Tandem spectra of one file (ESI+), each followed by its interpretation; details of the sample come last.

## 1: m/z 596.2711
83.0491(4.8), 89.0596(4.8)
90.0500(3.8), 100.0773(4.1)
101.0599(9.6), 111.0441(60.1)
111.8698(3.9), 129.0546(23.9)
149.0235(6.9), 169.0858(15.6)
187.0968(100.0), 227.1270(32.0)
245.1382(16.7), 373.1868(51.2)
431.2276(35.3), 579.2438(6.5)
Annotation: Best ion formula, uncertain: C29H42NO12+. tR 255 s.
Annotated peaks: 579.2438 = C29H39O12+ (loss of NH3); 431.2276 = C21H35O9+ (loss of C8H7NO3); 373.1868 = C18H29O8+; 245.1382 = C12H21O5+; 227.1270 = C12H19O4+; 187.0968 = C9H15O4+; 169.0858 = C9H13O3+; 149.0235 = C8H5O3+; 129.0546 = C6H9O3+; 111.0441 = C6H7O2+; 101.0599 = C5H9O2+; 89.0596 = C4H9O2+; 83.0491 = C5H7O+

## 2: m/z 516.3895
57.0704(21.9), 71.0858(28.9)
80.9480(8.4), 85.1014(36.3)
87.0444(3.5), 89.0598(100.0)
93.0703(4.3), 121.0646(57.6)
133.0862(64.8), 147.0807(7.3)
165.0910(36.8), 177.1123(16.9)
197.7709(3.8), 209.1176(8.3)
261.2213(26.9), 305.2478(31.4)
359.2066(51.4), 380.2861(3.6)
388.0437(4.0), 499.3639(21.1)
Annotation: [M+NH4]+ of C28H50O7; a weak lead is CCCCCCCCCCc1ccc(OCCOCCOCCOCCOCCOCCO)cc1 or something close to it. tR 296 s.
Annotated peaks: 499.3639 = C28H51O7+ (loss of NH3); 359.2066 = C18H31O7+ (loss of C10H23N); 261.2213 = C18H29O+; 209.1176 = C12H17O3+; 165.0910 = C10H13O2+; 147.0807 = C10H11O+; 121.0646 = C8H9O+; 93.0703 = C7H9+; 85.1014 = C6H13+; 71.0858 = C5H11+; 57.0704 = C4H9+
Ranked candidates for C28H50O7 [M+NH4]+: CCCCCCCCCCc1ccc(OCCOCCOCCOCCOCCOCCO)cc1 (30%); CCCCCCCC(C)(C)c1ccc(OCCOCCOCCOCCOCCOCCO)cc1 (in silico) (3%); none of these (67%)

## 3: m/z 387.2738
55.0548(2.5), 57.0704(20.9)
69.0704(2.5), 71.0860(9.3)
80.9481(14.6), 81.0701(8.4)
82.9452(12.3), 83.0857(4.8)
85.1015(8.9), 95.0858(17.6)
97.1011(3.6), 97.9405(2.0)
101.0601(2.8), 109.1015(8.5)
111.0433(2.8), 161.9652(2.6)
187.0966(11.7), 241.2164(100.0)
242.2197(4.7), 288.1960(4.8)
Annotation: Likely formula C21H38O6 ([M+H]+, ion C21H39O6+). tR 308 s.
Annotated peaks: 241.2164 = C15H29O2+ (loss of C6H10O4); 187.0966 = C9H15O4+; 109.1015 = C8H13+; 95.0858 = C7H11+; 85.1015 = C6H13+; 83.0857 = C6H11+; 81.0701 = C6H9+; 71.0860 = C5H11+; 57.0704 = C4H9+
Ranked candidates for C21H38O6 [M+H]+: 6-(1-dodecanoyloxypropan-2-yloxy)-6-oxohexanoic acid, CCCCCCCCCCCC(=O)OCC(C)OC(=O)CCCCC(=O)O (35%); 2-(2-pentadecanoyloxypropanoyloxy)propanoic acid, CCCCCCCCCCCCCCC(=O)OC(C)C(=O)OC(C)C(=O)O (4%); none of these (61%)

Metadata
Source given for the study: environmental samples
MS platform: Q Exactive
Preparation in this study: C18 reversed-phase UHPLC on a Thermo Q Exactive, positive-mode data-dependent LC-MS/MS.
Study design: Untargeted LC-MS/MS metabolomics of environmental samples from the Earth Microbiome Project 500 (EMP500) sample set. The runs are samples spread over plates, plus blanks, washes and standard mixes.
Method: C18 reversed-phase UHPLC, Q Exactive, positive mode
Project: EMP 500 Metabolomics
MassIVE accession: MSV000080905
